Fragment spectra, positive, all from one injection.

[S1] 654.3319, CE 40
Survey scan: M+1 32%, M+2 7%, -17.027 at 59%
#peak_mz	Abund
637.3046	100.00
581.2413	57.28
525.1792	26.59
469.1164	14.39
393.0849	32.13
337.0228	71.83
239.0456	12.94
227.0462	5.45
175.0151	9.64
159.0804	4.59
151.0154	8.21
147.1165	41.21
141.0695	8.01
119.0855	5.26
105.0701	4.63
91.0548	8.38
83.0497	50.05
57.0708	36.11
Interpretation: [M+NH4]+ of C33H50O8P2; best candidate, uncertain: CC(C)(C)c1ccc(OP2(=O)OCC3(CO2)COP(=O)(Oc2ccc(C(C)(C)C)cc2C(C)(C)C)OC3)c(C(C)(C)C)c1. Retention time: 85 s.
Structure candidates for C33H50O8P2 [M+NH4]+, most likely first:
  CC(C)(C)c1ccc(OP2(=O)OCC3(CO2)COP(=O)(Oc2ccc(C(C)(C)C)cc2C(C)(C)C)OC3)c(C(C)(C)C)c1: 0.51
  something else: 0.49

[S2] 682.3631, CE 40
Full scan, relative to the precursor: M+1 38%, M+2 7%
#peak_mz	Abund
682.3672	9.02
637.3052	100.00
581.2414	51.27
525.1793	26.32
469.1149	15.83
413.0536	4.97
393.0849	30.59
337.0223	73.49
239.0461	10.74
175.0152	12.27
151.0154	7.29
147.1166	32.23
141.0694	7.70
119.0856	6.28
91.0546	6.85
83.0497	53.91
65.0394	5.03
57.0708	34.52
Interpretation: Precursor loses C2H7N to 637.3052. Low-mass fragments fit 147.1166 C11H15+, 83.0497 C5H7O+, 57.0708 C4H9+. No formula scored well. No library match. Retention time: 85 s.

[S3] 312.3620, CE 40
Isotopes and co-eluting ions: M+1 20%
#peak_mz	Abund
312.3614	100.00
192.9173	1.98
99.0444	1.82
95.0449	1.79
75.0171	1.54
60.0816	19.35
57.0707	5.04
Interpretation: Best ion formula, uncertain: C21H46N+. Retention time: 104 s.
Structure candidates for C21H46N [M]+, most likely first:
  trimethyl(octadecyl)azanium, CCCCCCCCCCCCCCCCCC[N+](C)(C)C: 0.22
  something else: 0.78

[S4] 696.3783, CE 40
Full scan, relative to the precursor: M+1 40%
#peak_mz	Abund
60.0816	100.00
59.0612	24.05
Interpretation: Low-mass fragments fit 60.0816 C3H10N+, 59.0612 C2H7N2+. No formula scored well. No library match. Retention time: 85 s.

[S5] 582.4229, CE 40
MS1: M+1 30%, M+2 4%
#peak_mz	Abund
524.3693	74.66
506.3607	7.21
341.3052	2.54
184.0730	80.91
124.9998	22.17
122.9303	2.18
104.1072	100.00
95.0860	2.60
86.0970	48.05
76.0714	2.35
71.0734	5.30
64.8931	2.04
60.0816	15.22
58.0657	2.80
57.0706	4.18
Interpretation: Low-mass fragments fit 104.1072 C5H14NO+, 86.0970 C5H12N+, 60.0816 C3H10N+. Often a marker: 104.1072 (choline); isomers are possible. No formula scored well. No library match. Retention time: 106 s.

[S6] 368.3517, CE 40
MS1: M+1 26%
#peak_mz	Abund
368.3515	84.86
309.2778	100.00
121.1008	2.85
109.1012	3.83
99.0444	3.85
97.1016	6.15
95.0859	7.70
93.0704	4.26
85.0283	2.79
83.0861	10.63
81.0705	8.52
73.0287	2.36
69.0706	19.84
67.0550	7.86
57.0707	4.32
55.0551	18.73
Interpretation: Tentatively the lipid FA 18:1 ester of choline (C23H46NO2, [M]+). Retention time: 85 s.

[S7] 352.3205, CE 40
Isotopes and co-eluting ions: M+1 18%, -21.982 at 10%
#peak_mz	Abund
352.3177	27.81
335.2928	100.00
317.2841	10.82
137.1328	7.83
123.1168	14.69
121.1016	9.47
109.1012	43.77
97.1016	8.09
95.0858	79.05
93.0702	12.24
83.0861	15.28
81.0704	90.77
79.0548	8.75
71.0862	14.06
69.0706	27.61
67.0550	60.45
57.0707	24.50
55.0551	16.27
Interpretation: Precursor loses H2O + NH3 to 317.2841. Ion formula C22H42NO2+; adduct and structure open. Retention time: 84 s.

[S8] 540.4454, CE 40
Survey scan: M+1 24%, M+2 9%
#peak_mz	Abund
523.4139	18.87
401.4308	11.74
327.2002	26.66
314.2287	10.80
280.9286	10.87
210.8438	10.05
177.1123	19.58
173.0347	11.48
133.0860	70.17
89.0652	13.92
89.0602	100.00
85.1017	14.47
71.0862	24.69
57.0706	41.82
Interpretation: [M+NH4]+ of C28H58O8; a weak lead is CCCCCCCCCCCCCCOCCOCCOCCOCCOCCOCCOCCO or something close to it. Retention time: 111 s.
Structure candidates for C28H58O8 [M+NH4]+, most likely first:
  CCCCCCCCCCCCCCOCCOCCOCCOCCOCCOCCOCCO: 0.57
  something else: 0.43

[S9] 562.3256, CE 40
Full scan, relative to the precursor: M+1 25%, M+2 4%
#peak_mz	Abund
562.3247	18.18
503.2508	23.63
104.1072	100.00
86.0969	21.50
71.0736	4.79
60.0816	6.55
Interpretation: Fragment formulas: 104.1072 C5H14NO+, 86.0969 C5H12N+, 60.0816 C3H10N+. Tentatively the lipid LPC 18:0 (C26H54NO7P, [M+K]+). Retention time: 106 s.

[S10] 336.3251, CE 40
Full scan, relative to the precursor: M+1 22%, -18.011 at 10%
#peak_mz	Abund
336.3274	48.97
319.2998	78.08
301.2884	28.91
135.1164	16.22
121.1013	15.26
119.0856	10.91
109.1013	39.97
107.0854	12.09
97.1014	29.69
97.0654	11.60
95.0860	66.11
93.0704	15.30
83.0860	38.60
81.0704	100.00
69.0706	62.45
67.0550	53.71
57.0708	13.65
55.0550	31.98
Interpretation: Precursor loses NH3 to 319.2998, H2O + NH3 to 301.2884. Tentatively the lipid FA 22:2 amide (C22H41NO, [M+H]+). Retention time: 82 s.

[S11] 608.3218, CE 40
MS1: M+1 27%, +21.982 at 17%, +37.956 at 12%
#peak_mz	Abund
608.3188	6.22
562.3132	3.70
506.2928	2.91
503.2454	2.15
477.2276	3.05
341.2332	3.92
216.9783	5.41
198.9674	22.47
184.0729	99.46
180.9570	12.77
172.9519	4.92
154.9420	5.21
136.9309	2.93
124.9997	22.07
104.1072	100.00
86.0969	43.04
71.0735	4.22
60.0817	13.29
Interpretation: Low-mass fragments fit 104.1072 C5H14NO+, 86.0969 C5H12N+, 60.0817 C3H10N+. Often a marker: 104.1072 (choline); isomers are possible. No formula scored well. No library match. Retention time: 107 s.

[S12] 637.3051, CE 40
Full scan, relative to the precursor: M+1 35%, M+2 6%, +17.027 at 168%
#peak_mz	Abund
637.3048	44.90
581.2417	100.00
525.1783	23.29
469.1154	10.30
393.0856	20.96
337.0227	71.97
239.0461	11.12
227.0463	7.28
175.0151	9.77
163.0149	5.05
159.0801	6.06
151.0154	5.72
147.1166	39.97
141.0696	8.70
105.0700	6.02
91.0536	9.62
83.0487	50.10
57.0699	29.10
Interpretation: Best ion formula, uncertain: C33H51O8P2+. Retention time: 85 s.

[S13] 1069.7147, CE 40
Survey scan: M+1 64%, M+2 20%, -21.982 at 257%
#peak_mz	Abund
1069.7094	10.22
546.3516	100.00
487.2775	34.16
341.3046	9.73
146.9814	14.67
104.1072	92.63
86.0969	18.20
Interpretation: Ion formula C52H108N2NaO14P2+; adduct and structure open. Retention time: 107 s.

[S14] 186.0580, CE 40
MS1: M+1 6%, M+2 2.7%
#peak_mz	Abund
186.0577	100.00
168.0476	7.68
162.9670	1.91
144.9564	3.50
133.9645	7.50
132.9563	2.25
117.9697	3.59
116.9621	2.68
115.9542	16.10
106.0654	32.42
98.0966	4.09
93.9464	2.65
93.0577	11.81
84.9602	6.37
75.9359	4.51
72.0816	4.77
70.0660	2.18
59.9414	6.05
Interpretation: Precursor loses H2O to 168.0476. Best ion formula, uncertain: C8H12NO2S+. This spectrum alone may not be enough to confirm it. Retention time: 105 s.

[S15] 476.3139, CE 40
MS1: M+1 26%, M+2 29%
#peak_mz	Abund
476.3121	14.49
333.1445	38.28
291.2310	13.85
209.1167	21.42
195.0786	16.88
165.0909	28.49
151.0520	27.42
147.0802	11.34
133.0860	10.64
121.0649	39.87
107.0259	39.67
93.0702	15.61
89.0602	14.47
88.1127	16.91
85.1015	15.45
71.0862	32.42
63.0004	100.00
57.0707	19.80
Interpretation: Low-mass fragments fit 88.1127 C5H14N+, 71.0862 C5H11+, 57.0707 C4H9+. Ranked ion formulas (unconfirmed): C24H47NO6P+ 0.51; C25H47ClNO5+ 0.10. Top candidate: [M+H]+ of C24H46NO6P. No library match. Retention time: 93 s.

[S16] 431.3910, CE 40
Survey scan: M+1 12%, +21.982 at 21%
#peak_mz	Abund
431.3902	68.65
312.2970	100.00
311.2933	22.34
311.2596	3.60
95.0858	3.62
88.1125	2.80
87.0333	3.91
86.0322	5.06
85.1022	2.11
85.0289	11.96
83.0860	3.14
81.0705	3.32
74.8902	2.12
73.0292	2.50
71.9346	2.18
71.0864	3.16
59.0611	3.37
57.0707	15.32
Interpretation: Best ion formula, uncertain: C25H52NO4+. What was isolated is the M+1 isotope of that ion. Retention time: 112 s.

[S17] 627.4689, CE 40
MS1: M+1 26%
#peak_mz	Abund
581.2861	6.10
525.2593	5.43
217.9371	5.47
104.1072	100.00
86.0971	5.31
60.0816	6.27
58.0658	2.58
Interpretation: Low-mass fragments fit 104.1072 C5H14NO+, 86.0971 C5H12N+, 60.0816 C3H10N+. Often a marker: 104.1072 (choline); isomers are possible. No formula scored well. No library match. Retention time: 107 s.

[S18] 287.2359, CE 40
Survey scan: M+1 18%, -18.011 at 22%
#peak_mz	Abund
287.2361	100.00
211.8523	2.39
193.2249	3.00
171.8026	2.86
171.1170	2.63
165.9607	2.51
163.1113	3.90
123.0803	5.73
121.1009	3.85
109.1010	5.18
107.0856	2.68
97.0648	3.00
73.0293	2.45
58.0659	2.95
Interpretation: Main product ions: 163.1113 C11H15O+, 123.0803 C8H11O+, 121.1009 C9H13+, 109.1010 C8H13+. Best ion formula, uncertain: C20H31O+. Retention time: 109 s.
Structure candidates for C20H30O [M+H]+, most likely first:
  Dolabellatrienone, CC1=CCC2(C)CC(=O)C(=C(C)C)C2CCC(C)=CCC1: 0.13
  Cyanthiwigin A, CC1=CCC2(C)CCC3(C)C(=O)C=C(C(C)C)C3C2CC1: 0.07
  COC1=CCC2=C(CCC3C2CCC2(C)C(C)CCC32)C1: 0.05
  something else: 0.75

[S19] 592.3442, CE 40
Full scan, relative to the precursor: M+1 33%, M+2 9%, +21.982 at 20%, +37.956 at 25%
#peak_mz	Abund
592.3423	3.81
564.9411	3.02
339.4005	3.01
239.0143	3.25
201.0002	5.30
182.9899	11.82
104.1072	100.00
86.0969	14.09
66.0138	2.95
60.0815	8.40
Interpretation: Low-mass fragments fit 104.1072 C5H14NO+, 86.0969 C5H12N+, 60.0815 C3H10N+. Often a marker: 104.1072 (choline); isomers are possible. No formula scored well. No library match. Retention time: 109 s.

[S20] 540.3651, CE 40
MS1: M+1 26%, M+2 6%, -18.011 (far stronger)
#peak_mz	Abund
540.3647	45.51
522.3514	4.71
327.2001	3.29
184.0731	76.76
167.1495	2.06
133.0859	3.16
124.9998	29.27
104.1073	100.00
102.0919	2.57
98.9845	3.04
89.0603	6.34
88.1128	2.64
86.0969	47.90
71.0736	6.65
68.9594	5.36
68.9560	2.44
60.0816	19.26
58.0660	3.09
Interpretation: C26H55NO8P+; most likely C26H54NO8P as [M+H]+. No structure assigned. Retention time: 82 s.

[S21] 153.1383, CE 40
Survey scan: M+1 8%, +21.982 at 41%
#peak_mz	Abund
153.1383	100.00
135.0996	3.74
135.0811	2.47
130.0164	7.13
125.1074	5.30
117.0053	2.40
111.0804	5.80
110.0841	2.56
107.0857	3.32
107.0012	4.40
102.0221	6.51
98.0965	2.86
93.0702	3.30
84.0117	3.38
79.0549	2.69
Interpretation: Precursor loses C2H4 to 125.1074. Best ion formula, uncertain: C9H17N2+. Retention time: 88 s.

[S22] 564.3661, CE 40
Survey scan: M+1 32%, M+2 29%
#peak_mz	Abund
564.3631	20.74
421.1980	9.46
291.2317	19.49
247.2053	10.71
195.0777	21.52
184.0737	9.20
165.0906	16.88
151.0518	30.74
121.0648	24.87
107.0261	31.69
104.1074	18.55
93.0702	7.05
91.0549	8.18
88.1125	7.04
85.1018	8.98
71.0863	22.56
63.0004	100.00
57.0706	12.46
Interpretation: Likely CCCCCCCCCc1ccc(OCCOCCOCCOCCOCCOCCOCCCl)cc1 (C29H51ClO7, [M+NH4]+). Retention time: 85 s.
Structure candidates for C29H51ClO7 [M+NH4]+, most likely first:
  CCCCCCCCCc1ccc(OCCOCCOCCOCCOCCOCCOCCCl)cc1: 0.75
  something else: 0.25

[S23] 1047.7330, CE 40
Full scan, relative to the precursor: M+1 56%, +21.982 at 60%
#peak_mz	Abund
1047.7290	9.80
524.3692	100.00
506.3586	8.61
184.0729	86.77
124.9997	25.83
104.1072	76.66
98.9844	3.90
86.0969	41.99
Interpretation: Assigned ions: 124.9997 C2H6O4P+, 104.1072 C5H14NO+, 86.0969 C5H12N+. Ion formula C52H109N2O14P2+; adduct and structure open. Class: Glycerophospholipids. Retention time: 106 s.

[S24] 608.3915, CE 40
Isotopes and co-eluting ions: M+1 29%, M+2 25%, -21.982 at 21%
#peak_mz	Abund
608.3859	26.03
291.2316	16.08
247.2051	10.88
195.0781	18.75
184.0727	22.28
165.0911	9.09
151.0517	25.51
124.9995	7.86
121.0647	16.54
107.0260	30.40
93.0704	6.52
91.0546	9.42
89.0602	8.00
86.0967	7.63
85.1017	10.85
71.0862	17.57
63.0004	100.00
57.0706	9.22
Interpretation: Likely CCCCCCCCCc1ccc(OCCOCCOCCOCCOCCOCCOCCOCCCl)cc1 (C31H55ClO8, [M+NH4]+). Retention time: 81 s.
Structure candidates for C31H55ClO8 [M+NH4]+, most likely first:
  CCCCCCCCCc1ccc(OCCOCCOCCOCCOCCOCCOCCOCCCl)cc1: 0.71
  something else: 0.29

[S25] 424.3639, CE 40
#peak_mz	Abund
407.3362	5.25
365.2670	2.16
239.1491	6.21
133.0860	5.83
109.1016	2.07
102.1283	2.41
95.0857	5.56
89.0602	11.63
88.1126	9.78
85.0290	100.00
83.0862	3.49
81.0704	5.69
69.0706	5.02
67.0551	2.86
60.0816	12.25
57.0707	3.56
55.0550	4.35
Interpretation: [M+NH4]+ of C22H46O6; probably Laureth-5, CCCCCCCCCCCCOCCOCCOCCOCCOCCO or a near isomer. Class: Organooxygen compounds. A better scan would help confirm this. The spectrum may be mixed. Retention time: 83 s.
Structure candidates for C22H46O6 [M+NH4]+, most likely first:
  Laureth-5, CCCCCCCCCCCCOCCOCCOCCOCCOCCO: 0.70
  something else: 0.30

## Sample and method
Species: Mus musculus
Instrument: Thermo Q Exactive Plus Orbitrap
Study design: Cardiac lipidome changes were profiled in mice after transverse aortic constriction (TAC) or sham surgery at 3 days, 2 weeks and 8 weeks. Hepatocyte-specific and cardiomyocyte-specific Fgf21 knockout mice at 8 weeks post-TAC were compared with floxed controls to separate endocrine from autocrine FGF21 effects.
Genotype: Fgf21 floxed control (wild type)
Treatment: transverse aortic constriction
Method: positive ion mode, reversed phase C18
Material: heart
Time: 2 weeks post-surgery
Title: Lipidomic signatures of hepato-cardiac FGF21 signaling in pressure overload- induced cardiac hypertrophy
